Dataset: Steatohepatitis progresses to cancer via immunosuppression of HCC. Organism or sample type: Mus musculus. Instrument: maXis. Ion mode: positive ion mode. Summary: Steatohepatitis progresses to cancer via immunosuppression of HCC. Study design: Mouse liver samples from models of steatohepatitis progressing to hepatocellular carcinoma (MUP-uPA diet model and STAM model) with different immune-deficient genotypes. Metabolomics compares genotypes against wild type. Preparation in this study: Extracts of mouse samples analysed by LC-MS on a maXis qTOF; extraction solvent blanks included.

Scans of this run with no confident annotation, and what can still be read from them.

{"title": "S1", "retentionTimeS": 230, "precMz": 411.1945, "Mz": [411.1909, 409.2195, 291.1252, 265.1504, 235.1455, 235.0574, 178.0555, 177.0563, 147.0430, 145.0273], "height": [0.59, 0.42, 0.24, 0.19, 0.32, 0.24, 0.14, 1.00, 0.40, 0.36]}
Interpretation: Ion formula probably C23H27N2O5+. This scan alone may not settle the call.

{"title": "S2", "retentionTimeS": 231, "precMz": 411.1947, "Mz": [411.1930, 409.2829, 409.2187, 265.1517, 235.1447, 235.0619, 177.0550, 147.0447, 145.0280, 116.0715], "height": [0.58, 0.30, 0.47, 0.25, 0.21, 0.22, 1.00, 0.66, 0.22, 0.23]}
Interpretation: [M+H]+ of C23H26N2O5; best candidate, uncertain: COc1cc(C=CC(=O)NCCCCNC(=O)C=Cc2ccc(O)cc2)ccc1O. This scan alone may not settle the call.
Candidates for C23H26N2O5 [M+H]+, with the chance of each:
  COc1cc(C=CC(=O)NCCCCNC(=O)C=Cc2ccc(O)cc2)ccc1O 0.66
  Coumaroyl feruloylputrescine, COc1cc(C=CC(=O)N(CCCCN)C(=O)C=Cc2ccc(O)cc2)ccc1O 0.07
  something else 0.27

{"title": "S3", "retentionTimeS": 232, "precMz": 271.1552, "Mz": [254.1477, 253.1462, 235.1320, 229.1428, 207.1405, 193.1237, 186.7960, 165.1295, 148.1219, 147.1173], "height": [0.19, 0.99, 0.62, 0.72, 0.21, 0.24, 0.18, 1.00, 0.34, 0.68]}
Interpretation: Neutral losses: CH2O2 + H2O to 207.1405. Ion formula probably C14H23O5+. This scan alone may not settle the call.

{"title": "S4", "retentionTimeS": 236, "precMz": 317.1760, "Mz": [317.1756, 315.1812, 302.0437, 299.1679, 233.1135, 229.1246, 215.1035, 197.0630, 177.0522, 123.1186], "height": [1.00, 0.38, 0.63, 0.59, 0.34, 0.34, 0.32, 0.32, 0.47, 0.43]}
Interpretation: Ion formula probably C19H25O4+. This scan alone may not settle the call. Much of the strong signal is not assigned to this ion.

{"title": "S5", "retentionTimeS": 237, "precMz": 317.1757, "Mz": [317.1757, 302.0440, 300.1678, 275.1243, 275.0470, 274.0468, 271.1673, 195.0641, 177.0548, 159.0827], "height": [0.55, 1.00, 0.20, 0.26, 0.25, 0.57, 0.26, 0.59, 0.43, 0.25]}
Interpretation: Ion formula probably C19H25O4+. This scan alone may not settle the call.

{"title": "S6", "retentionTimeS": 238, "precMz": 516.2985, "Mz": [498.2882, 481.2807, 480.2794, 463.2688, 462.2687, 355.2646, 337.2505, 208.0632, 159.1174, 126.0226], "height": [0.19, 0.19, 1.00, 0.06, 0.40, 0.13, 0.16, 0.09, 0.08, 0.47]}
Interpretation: Neutral losses: H2O to 498.2882, 2 H2O to 480.2794, 3 H2O to 462.2687. [M+H]+ of C26H45NO7S; best candidate, uncertain: taurohyocholic acid, CC(CCC(=O)NCCS(=O)(=O)O)C1CCC2C3C(O)C(O)C4CC(O)CCC4(C)C3CCC12C. Likely class: Steroids and steroid derivatives.
Candidates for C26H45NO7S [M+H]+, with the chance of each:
  taurohyocholic acid, CC(CCC(=O)NCCS(=O)(=O)O)C1CCC2C3C(O)C(O)C4CC(O)CCC4(C)C3CCC12C 0.55
  CC(CCC(=O)NCCS(=O)(=O)O)C1CCC2C3CC(O)C4CC(O)CCC4(C)C3CC(O)C12C 0.07
  CC(CCC(=O)NCCS(=O)(=O)O)C1CCC2C3(O)CCC4CC(O)CCC4(C)C3CC(O)C12C 0.05
  something else 0.33

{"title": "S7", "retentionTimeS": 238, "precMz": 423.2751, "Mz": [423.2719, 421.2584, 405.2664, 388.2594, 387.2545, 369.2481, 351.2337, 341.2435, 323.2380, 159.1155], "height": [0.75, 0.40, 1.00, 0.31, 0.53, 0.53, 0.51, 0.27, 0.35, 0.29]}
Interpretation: Neutral losses: H2O to 405.2664, 2 H2O to 387.2545.

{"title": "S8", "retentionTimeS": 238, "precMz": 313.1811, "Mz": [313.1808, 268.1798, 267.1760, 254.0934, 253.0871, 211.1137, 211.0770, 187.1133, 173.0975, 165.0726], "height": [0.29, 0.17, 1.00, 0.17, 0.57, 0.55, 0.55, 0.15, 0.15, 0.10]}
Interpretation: Neutral losses: CH2O2 to 267.1760. The ion is C20H25O3+. This scan alone may not settle the call.

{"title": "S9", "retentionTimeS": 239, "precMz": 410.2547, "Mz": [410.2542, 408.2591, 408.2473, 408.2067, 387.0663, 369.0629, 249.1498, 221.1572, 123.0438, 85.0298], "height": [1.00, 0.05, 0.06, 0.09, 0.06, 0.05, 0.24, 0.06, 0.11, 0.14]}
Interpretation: Ion formula probably C22H36NO6+.

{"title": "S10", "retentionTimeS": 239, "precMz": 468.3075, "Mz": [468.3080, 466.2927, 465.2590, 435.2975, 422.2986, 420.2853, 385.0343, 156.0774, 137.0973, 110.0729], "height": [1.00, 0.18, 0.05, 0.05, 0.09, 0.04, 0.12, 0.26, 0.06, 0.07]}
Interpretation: Ion formula probably C24H42N3O6+.

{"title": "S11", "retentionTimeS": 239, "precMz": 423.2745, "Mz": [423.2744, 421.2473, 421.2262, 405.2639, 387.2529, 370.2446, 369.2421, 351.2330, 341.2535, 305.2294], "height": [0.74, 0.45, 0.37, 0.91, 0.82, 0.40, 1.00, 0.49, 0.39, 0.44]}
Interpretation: Neutral losses: H2O to 405.2639, 2 H2O to 387.2529, 3 H2O to 369.2421.

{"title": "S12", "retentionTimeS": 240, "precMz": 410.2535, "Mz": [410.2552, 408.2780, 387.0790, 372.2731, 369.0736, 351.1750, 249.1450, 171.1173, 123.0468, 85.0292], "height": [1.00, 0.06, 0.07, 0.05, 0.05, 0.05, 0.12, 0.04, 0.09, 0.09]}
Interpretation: Ion formula probably C22H36NO6+. This scan alone may not settle the call.

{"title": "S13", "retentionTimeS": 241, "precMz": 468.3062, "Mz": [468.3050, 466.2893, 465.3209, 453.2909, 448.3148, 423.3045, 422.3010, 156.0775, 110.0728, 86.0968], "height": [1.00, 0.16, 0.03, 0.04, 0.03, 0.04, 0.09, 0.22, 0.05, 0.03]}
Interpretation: Neutral losses: CH2O2 to 422.3010. Ion formula probably C24H42N3O6+. This scan alone may not settle the call.

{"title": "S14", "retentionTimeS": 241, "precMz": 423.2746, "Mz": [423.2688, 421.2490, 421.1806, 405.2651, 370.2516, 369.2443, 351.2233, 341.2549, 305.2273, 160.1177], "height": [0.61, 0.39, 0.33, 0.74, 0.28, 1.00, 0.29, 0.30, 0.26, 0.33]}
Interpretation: Neutral losses: H2O to 405.2651, 3 H2O to 369.2443.

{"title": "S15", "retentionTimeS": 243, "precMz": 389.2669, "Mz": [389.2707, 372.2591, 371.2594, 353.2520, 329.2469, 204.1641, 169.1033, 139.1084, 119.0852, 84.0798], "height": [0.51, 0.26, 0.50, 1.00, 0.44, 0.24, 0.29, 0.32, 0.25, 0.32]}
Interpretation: Neutral losses: C2H4O2 to 329.2469. Fragments with one fitting formula: 119.0852 C9H11+.

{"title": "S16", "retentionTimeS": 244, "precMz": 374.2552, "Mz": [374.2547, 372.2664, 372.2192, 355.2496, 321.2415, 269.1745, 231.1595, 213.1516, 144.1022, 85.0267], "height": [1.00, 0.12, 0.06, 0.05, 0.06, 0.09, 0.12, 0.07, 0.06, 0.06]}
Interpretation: Unassigned.

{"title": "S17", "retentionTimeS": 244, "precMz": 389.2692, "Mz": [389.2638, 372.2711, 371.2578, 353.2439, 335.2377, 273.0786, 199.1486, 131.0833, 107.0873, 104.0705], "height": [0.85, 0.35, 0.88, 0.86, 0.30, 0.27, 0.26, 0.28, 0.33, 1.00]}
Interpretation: Neutral losses: H2O to 371.2578, 3 H2O to 335.2377. Fragments with one fitting formula: 104.0705 C4H10NO2+.

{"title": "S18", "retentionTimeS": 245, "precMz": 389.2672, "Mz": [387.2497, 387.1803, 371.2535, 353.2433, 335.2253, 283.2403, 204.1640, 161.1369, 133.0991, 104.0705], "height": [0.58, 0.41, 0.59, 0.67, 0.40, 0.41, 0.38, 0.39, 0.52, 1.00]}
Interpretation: Fragments with one fitting formula: 104.0705 C4H10NO2+. Ranked ion formulas (unconfirmed): C19H37N2O6+ (score 0.11, explains 36%).

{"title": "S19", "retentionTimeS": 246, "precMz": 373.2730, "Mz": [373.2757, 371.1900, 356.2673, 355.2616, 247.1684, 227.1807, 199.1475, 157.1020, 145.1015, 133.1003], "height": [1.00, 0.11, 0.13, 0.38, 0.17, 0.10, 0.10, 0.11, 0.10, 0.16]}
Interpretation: Neutral losses: H2O to 355.2616. Fragments with one fitting formula: 157.1020 C12H13+, 145.1015 C11H13+.

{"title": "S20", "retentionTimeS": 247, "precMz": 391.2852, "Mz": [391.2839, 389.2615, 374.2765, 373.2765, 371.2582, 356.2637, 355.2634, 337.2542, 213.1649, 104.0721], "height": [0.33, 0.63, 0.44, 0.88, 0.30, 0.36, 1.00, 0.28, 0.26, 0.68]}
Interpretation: Neutral losses: H2O to 373.2765, 2 H2O to 355.2634, 3 H2O to 337.2542. The ion is C24H39O4+.

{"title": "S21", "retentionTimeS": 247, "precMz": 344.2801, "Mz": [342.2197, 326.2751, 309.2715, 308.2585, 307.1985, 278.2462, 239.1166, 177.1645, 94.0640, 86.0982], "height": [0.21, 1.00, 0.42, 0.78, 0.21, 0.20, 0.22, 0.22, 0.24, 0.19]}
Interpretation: Neutral losses: 2 H2O to 308.2585. Ion formula probably C19H38NO4+. Much of the strong signal is not assigned to this ion.

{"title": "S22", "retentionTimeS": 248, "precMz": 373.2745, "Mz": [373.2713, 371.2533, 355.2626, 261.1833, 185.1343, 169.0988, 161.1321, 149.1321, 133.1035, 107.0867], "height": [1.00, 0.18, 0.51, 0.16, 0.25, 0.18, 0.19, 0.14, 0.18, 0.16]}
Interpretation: Fragments with one fitting formula: 161.1321 C12H17+, 149.1321 C11H17+, 107.0867 C8H11+.

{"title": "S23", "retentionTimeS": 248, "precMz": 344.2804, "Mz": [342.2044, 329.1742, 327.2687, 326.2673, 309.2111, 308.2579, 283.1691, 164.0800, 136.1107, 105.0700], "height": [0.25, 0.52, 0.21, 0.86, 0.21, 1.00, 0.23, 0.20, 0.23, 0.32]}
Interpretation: The ion is C19H38NO4+. Much of the strong signal is not assigned to this ion.

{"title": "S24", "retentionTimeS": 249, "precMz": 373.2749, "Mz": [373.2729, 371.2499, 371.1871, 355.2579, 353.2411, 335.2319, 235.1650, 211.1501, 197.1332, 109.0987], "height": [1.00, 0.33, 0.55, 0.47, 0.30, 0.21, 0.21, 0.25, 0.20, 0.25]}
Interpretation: Ion formula probably C24H37O3+.

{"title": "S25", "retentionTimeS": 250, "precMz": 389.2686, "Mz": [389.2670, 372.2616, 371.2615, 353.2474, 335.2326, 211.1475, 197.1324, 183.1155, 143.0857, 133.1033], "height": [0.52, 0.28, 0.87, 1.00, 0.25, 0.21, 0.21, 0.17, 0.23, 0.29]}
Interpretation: Neutral losses: 2 H2O to 353.2474. Fragments with one fitting formula: 143.0857 C11H11+.

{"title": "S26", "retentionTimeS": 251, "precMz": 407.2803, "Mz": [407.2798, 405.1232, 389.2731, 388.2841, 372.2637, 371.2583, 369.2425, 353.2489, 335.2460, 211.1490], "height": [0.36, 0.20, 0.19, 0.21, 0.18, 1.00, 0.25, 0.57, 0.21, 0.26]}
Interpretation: Neutral losses: 2 H2O to 371.2583, 3 H2O to 353.2489. The ion is C24H39O5+.

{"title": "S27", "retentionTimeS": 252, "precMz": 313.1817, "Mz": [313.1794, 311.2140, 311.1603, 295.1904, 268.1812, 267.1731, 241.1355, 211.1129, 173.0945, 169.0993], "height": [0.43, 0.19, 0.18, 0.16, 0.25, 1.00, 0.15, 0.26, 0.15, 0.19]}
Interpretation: The ion is C20H25O3+. This scan alone may not settle the call.

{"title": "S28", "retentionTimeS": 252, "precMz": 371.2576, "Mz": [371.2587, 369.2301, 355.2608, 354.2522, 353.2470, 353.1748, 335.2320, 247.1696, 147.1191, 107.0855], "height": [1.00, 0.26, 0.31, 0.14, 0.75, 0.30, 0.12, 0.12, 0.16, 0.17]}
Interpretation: Neutral losses: H2O to 353.2470. The ion is C24H35O3+.

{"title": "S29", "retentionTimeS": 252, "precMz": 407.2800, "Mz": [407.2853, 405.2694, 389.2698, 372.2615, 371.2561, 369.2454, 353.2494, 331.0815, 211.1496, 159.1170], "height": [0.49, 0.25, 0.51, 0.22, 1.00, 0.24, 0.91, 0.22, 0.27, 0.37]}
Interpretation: Neutral losses: H2O to 389.2698, 3 H2O to 353.2494. The ion is C24H39O5+.

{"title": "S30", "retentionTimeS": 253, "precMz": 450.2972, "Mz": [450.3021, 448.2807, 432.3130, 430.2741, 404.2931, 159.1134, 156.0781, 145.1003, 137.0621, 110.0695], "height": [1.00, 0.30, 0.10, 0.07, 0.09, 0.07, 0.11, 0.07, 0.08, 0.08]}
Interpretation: Neutral losses: CH2O2 to 404.2931.

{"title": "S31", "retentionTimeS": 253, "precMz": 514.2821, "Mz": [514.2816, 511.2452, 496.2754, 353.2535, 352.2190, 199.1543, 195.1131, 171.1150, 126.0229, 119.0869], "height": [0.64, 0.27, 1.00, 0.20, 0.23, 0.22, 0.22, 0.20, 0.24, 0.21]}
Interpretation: Ion formula probably C26H44NO7S+. This scan alone may not settle the call.

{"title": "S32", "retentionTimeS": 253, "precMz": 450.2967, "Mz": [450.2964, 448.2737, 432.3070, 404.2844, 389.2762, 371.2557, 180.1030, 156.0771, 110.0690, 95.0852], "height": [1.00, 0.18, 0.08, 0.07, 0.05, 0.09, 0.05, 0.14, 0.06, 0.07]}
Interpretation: Ion formula probably C24H40N3O5+. This scan alone may not settle the call.

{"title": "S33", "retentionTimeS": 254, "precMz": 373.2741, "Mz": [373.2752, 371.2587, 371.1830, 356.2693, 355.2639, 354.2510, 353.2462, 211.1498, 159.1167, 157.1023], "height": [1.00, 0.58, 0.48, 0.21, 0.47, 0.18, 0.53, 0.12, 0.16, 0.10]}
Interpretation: Neutral losses: H2O to 355.2639. The ion is C24H37O3+.

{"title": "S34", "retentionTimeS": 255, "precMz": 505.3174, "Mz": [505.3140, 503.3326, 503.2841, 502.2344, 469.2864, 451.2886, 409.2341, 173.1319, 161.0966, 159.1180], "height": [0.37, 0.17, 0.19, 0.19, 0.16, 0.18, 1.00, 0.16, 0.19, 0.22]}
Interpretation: Neutral losses: 3 H2O to 451.2886. Ion formula probably C29H45O7+. This scan alone may not settle the call.
